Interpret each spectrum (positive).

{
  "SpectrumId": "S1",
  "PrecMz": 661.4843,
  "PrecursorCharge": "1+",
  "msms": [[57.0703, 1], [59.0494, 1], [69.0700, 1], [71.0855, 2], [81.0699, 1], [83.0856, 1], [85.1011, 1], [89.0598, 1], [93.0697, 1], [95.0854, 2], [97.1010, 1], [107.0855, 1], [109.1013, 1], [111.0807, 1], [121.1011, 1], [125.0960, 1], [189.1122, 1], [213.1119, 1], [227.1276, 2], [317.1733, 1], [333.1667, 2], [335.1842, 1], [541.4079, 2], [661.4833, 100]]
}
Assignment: C34H70NaO10+; most likely C34H70O10 as [M+Na]+. No structure assigned. Likely class: Organooxygen compounds. Another ion of the same compound would help confirm this. tR 8.7 min.
Fragment ions: 57.0703 C4H9+; 59.0494 C3H7O+; 69.0700 C5H9+; 71.0855 C5H11+; 81.0699 C6H9+; 83.0856 C6H11+; 85.1011 C6H13+; 93.0697 C7H9+; 95.0854 C7H11+; 97.1010 C7H13+; 107.0855 C8H11+; 109.1013 C8H13+; 111.0807 C7H11O+; 121.1011 C9H13+; 125.0960 C8H13O+; 189.1122 C9H17O4+; 213.1119 C11H17O4+; 227.1276 C12H19O4+; 661.4833 C34H70NaO10+ precursor

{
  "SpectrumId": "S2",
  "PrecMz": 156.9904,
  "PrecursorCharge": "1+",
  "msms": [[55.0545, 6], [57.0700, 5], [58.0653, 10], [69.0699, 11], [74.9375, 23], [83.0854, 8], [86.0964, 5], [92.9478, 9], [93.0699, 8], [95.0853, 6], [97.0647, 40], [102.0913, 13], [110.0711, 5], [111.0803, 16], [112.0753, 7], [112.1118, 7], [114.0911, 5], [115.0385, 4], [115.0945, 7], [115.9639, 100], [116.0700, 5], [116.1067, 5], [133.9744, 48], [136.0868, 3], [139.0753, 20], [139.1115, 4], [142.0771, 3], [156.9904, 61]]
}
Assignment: Reads as inorganic or metal-containing ion. A better scan would help confirm this. tR 8.7 min.

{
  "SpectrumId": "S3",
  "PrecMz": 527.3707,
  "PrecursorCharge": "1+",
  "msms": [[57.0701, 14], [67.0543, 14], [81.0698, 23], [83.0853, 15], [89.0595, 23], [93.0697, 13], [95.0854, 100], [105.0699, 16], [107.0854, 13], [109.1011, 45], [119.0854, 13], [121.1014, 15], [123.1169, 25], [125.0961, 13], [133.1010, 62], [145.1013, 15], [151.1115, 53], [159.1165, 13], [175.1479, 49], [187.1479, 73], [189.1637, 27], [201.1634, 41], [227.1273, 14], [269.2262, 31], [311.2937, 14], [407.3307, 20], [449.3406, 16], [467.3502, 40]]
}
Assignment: Best ion formula, uncertain: C33H51O5+. A better scan would help confirm this. tR 8.7 min.
Fragment ions: 57.0701 C4H9+; 67.0543 C5H7+; 81.0698 C6H9+; 83.0853 C6H11+; 93.0697 C7H9+; 95.0854 C7H11+; 105.0699 C8H9+; 107.0854 C8H11+; 109.1011 C8H13+; 119.0854 C9H11+; 121.1014 C9H13+; 123.1169 C9H15+; 125.0961 C8H13O+; 133.1010 C10H13+; 145.1013 C11H13+; 151.1115 C10H15O+; 159.1165 C12H15+; 175.1479 C13H19+; 187.1479 C14H19+; 189.1637 C14H21+; 201.1634 C15H21+; 227.1273 C12H19O4+; 269.2262 C20H29+; 311.2937 C20H39O2+; 407.3307 C29H43O+ (loss of C4H8O4); 449.3406 C31H45O2+ (loss of C2H6O3); 467.3502 C31H47O3+ (loss of C2H4O2)

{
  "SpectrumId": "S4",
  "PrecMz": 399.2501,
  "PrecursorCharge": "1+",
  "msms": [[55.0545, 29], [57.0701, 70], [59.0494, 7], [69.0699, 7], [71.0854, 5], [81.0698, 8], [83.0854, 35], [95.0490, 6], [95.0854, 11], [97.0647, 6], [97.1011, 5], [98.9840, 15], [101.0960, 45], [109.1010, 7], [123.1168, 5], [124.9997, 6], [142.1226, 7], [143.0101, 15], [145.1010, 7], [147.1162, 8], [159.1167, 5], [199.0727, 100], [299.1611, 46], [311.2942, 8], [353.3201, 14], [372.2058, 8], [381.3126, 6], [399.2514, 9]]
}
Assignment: [M+H]+ of C18H39O7P, probably Tri(butoxyethyl)phosphate, CCCCOCCOP(=O)(OCCOCCCC)OCCOCCCC. Likely class: Organic phosphoric acids and derivatives. tR 8.7 min.
Fragment ions: 55.0545 C4H7+; 57.0701 C4H9+ (*CCCC); 59.0494 C3H7O+; 69.0699 C5H9+; 71.0854 C5H11+; 81.0698 C6H9+; 83.0854 C6H11+; 95.0490 C6H7O+; 95.0854 C7H11+; 97.0647 C6H9O+; 97.1011 C7H13+; 98.9840 H4O4P+; 101.0960 C6H13O+ (*CCOCCCC); 109.1010 C8H13+; 123.1168 C9H15+; 124.9997 C2H6O4P+; 143.0101 C2H8O5P+; 145.1010 C11H13+; 147.1162 C11H15+; 159.1167 C12H15+; 199.0727 C6H16O5P+; 299.1611 C12H28O6P+ (*OP(=O)(OCCOCCCC)OCCOCCCC); 399.2514 C18H40O7P+ precursor
Structure candidates for C18H39O7P [M+H]+, most likely first: Tri(butoxyethyl)phosphate, CCCCOCCOP(=O)(OCCOCCCC)OCCOCCCC, p=0.77; other, p=0.23

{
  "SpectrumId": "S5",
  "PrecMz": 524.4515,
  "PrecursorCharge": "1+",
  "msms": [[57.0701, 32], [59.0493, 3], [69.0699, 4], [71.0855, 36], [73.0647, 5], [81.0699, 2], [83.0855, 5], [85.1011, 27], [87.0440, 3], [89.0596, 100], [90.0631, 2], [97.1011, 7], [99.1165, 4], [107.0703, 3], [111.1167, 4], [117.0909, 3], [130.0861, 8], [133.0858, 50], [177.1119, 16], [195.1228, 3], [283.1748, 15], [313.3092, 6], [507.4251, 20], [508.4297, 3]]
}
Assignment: [M+NH4]+ of C28H58O7; a weak lead is CCCCCCCCCCCCCCCCOCCOCCOCCOCCOCCOCCO or something close to it. Likely class: Organooxygen compounds. tR 8.8 min.
Fragment ions: 57.0701 C4H9+; 71.0855 C5H11+; 73.0647 C4H9O+; 83.0855 C6H11+; 85.1011 C6H13+; 97.1011 C7H13+; 111.1167 C8H15+; 283.1748 C12H27O7+; 507.4251 C28H59O7+ (loss of NH3)
Structure candidates for C28H58O7 [M+NH4]+, most likely first: CCCCCCCCCCCCCCCCOCCOCCOCCOCCOCCOCCO, p=0.65; other, p=0.35

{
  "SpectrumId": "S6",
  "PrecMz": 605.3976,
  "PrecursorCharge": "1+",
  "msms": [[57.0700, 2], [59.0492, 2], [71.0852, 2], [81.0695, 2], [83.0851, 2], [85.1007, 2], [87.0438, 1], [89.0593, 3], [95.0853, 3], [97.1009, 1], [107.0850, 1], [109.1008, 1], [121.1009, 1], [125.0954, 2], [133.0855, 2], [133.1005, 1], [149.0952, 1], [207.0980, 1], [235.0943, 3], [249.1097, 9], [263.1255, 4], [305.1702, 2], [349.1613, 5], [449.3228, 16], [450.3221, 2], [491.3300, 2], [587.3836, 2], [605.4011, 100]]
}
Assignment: Small ions: 133.1005 C10H13+, 133.0855 C6H13O3+, 109.1008 C8H13+, 107.0850 C8H11+, 97.1009 C7H13+, 95.0853 C7H11+, 89.0593 C4H9O2+, 85.1007 C6H13+, 83.0851 C6H11+, 81.0695 C6H9+, 71.0852 C5H11+, 59.0492 C3H7O+, 57.0700 C4H9+. Commonly read as 89.0593 (polyethylene glycol unit), though other structures fit. No confident formula. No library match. tR 8.8 min.

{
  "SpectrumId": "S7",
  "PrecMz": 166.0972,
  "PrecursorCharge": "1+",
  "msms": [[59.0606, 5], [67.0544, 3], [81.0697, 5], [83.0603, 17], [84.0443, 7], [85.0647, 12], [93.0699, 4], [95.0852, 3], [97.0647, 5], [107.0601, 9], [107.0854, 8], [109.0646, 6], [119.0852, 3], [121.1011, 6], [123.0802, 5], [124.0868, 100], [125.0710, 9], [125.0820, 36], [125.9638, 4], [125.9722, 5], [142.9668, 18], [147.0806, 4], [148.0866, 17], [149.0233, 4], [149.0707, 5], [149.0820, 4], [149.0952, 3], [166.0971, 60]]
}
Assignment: C8H12N3O+; most likely C8H11N3O as [M+H]+. No structure assigned. tR 8.8 min.
Fragment ions: 59.0606 C2H7N2+ (loss of C6H5NO); 81.0697 C6H9+ (loss of C2H3N3O); 83.0603 C4H7N2+ (loss of C4H5NO); 84.0443 C4H6NO+ (loss of C4H6N2); 85.0647 C5H9O+ (loss of C3H3N3); 93.0699 C7H9+ (loss of CH3N3O); 97.0647 C6H9O+ (loss of C2H3N3); 107.0601 C6H7N2+ (loss of C2H5NO); 109.0646 C7H9O+ (loss of CH3N3); 124.0868 C6H10N3+ (loss of C2H2O); 125.0710 C6H9N2O+ (loss of C2H3N); 148.0866 C8H10N3+ (loss of H2O); 149.0707 C8H9N2O+ (loss of NH3); 166.0971 C8H12N3O+ precursor
Structure candidates for C8H11N3O [M+H]+, most likely first: N-(2,5-dimethylpyrimidin-4-yl)acetamide, CC(=O)Nc1nc(C)ncc1C (in silico), p=0.09; CC(=O)Nc1cnc(C)nc1C (in silico), p=0.04; CC(=O)Nc1nc(C)cnc1C (in silico), p=0.04; other, p=0.83

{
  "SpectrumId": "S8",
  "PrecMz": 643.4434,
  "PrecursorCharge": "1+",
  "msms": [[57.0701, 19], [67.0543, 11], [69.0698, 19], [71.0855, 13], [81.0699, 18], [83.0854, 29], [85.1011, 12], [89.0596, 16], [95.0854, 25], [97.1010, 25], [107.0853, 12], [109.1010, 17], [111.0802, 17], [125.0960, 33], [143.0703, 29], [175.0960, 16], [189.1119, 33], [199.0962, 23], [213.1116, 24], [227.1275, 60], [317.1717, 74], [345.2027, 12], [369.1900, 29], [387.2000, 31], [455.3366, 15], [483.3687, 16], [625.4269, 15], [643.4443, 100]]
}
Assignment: Best ion formula, uncertain: C35H63O10+. tR 8.8 min.
Fragment ions: 57.0701 C4H9+; 67.0543 C5H7+; 69.0698 C5H9+; 71.0855 C5H11+; 81.0699 C6H9+; 83.0854 C6H11+; 85.1011 C6H13+; 95.0854 C7H11+; 97.1010 C7H13+; 107.0853 C8H11+; 109.1010 C8H13+; 111.0802 C7H11O+; 125.0960 C8H13O+; 143.0703 C7H11O3+; 175.0960 C8H15O4+; 189.1119 C9H17O4+; 199.0962 C10H15O4+; 213.1116 C11H17O4+; 227.1275 C12H19O4+; 369.1900 C19H29O7+; 387.2000 C19H31O8+; 455.3366 C26H47O6+ (loss of C9H16O4); 483.3687 C28H51O6+ (loss of C7H12O4); 643.4443 C35H63O10+ precursor

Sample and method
Source given for the study: built environment
Instrument: Q Exactive
Preparation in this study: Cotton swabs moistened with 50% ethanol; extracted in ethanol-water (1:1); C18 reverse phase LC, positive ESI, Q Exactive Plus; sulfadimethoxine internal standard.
Sample metadata: extract: 50% ethanol; method: C18 positive ESI Q Exactive Plus; surface location: floor_Lab; setting: research building; material: linoleum surface swab
Study: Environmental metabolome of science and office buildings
Tags: built environment
